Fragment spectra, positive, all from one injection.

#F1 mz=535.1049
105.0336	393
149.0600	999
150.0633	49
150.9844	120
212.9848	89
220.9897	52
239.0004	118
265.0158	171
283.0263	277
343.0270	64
Candidate ion formulas, none certain: C28H23O9S+, score 0.44. Elutes at 5.8 min.

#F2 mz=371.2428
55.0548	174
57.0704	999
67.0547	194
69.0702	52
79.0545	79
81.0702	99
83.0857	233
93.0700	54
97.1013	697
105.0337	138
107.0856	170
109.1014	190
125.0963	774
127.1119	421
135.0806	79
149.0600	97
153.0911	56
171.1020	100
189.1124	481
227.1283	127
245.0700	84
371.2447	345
Tentative composition C20H35O6+. Elutes at 5.9 min.
Assigned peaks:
  55.0548 = C4H7+
  57.0704 = C4H9+
  67.0547 = C5H7+
  69.0702 = C5H9+
  79.0545 = C6H7+
  81.0702 = C6H9+
  83.0857 = C6H11+
  93.0700 = C7H9+
  97.1013 = C7H13+
  105.0337 = C7H5O+
  107.0856 = C8H11+
  109.1014 = C8H13+
  125.0963 = C8H13O+
  127.1119 = C8H15O+
  135.0806 = C9H11O+
  149.0600 = C9H9O2+
  153.0911 = C9H13O2+
  171.1020 = C9H15O3+
  189.1124 = C9H17O4+
  227.1283 = C12H19O4+
  371.2447 = precursor

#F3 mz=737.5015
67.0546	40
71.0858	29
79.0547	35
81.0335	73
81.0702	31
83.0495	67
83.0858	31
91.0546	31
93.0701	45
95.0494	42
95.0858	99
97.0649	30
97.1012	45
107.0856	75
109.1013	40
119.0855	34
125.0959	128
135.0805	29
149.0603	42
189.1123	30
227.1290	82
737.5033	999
[M+Na]+ of C36H74O13, probably PPG (12), CC(O)COC(C)COC(C)COC(C)COC(C)COC(C)COC(C)COC(C)COC(C)COC(C)COC(C)COC(C)CO. This ion alone may not settle the call. Elutes at 5.8 min.
Assigned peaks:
  67.0546 = C5H7+
  71.0858 = C5H11+
  79.0547 = C6H7+
  81.0335 = C5H5O+
  81.0702 = C6H9+
  83.0495 = C5H7O+
  83.0858 = C6H11+
  91.0546 = C7H7+
  93.0701 = C7H9+
  95.0494 = C6H7O+
  95.0858 = C7H11+
  97.0649 = C6H9O+
  97.1012 = C7H13+
  107.0856 = C8H11+
  109.1013 = C8H13+
  119.0855 = C9H11+
  125.0959 = C8H13O+
  135.0805 = C9H11O+
  149.0603 = C9H9O2+
  189.1123 = C9H17O4+
  227.1290 = C12H19O4+
  737.5033 = precursor

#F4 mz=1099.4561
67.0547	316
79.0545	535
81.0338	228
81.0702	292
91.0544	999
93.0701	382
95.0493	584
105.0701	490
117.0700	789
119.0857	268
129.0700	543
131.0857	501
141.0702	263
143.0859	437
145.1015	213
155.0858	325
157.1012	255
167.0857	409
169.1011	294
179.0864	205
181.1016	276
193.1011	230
Fragments with one fitting formula: 169.1011 C13H13+, 157.1012 C12H13+, 155.0858 C12H11+, 145.1015 C11H13+, 143.0859 C11H11+, 141.0702 C11H9+, 131.0857 C10H11+, 129.0700 C10H9+, 119.0857 C9H11+, 117.0700 C9H9+, 105.0701 C8H9+, 95.0493 C6H7O+, 93.0701 C7H9+, 91.0544 C7H7+, 81.0702 C6H9+, 81.0338 C5H5O+, 79.0545 C6H7+, 67.0547 C5H7+. Often a marker: 91.0544 (benzyl or tropylium); isomers are possible. Elutes at 5.9 min.

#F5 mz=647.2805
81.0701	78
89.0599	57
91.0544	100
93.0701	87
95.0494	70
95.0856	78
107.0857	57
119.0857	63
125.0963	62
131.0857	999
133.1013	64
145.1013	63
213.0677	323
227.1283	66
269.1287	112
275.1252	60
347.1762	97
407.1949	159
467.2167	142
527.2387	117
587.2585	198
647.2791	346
Losses from the precursor: C2H4O2 to 587.2585, C6H12O6 to 467.2167. Fragments with one fitting formula: 145.1013 C11H13+, 133.1013 C10H13+, 131.0857 C10H11+, 125.0963 C8H13O+, 119.0857 C9H11+, 107.0857 C8H11+, 95.0856 C7H11+, 95.0494 C6H7O+, 93.0701 C7H9+, 91.0544 C7H7+, 89.0599 C4H9O2+, 81.0701 C6H9+. Elutes at 5.8 min.

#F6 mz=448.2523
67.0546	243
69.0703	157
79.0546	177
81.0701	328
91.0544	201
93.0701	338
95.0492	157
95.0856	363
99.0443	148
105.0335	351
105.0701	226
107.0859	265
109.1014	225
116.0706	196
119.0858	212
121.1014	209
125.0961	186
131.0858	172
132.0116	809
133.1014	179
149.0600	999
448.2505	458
Candidate ion formulas, none certain: C25H38NO4S+, score 0.70. If right, neutral C25H37NO4S, [M+H]+. If C25H38NO4S+: peaks explained: 149.0600 C9H9O2+, 133.1014 C10H13+, 132.0116 C4H6NO2S+, 131.0858 C10H11+, 125.0961 C8H13O+, 121.1014 C9H13+, 119.0858 C9H11+, 116.0706 C5H10NO2+, 109.1014 C8H13+, 107.0859 C8H11+, 105.0701 C8H9+, 105.0335 C7H5O+, 99.0443 C5H7O2+, 95.0856 C7H11+, 95.0492 C6H7O+, 93.0701 C7H9+, 91.0544 C7H7+, 81.0701 C6H9+, 79.0546 C6H7+, 69.0703 C5H9+, 67.0546 C5H7+. Elutes at 5.8 min.

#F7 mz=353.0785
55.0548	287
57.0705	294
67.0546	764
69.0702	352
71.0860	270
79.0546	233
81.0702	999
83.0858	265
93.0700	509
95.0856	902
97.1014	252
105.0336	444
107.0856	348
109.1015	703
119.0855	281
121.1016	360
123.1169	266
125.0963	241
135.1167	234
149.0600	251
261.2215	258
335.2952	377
C18H18KO5+; most likely C18H18O5 as [M+K]+. No structure assigned. Elutes at 5.8 min.
Assigned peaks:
  55.0548 = C4H7+
  57.0705 = C4H9+
  67.0546 = C5H7+
  69.0702 = C5H9+
  71.0860 = C5H11+
  79.0546 = C6H7+
  81.0702 = C6H9+
  83.0858 = C6H11+
  93.0700 = C7H9+
  95.0856 = C7H11+
  97.1014 = C7H13+
  105.0336 = C7H5O+
  107.0856 = C8H11+
  109.1015 = C8H13+
  119.0855 = C9H11+
  121.1016 = C9H13+
  125.0963 = C8H13O+
  135.1167 = C10H15+
  149.0600 = C9H9O2+

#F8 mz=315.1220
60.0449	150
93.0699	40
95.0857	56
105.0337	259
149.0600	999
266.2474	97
Tentatively Diethylene glycol dibenzoate, O=C(OCCOCCOC(=O)c1ccccc1)c1ccccc1 (C18H18O5, [M+H]+). Elutes at 5.8 min.
Assigned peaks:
  93.0699 = C7H9+
  95.0857 = C7H11+
  105.0337 = C7H5O+
  149.0600 = C9H9O2+
Chance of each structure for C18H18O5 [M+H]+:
  Diethylene glycol dibenzoate, O=C(OCCOCCOC(=O)c1ccccc1)c1ccccc1 (57%)
  something else (43%)

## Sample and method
Organism or sample type: Homo sapiens
Instrument: Q Exactive
Study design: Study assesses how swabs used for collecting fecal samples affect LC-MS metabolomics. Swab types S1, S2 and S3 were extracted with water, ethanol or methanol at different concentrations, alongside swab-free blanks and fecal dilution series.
Swab type: S2
Extract: 90% methanol
Method: C18 RP-UHPLC Q Exactive positive
Material: feces
Project: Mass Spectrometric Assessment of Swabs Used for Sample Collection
Tags: Swab, metabolomics, GNPS, feces
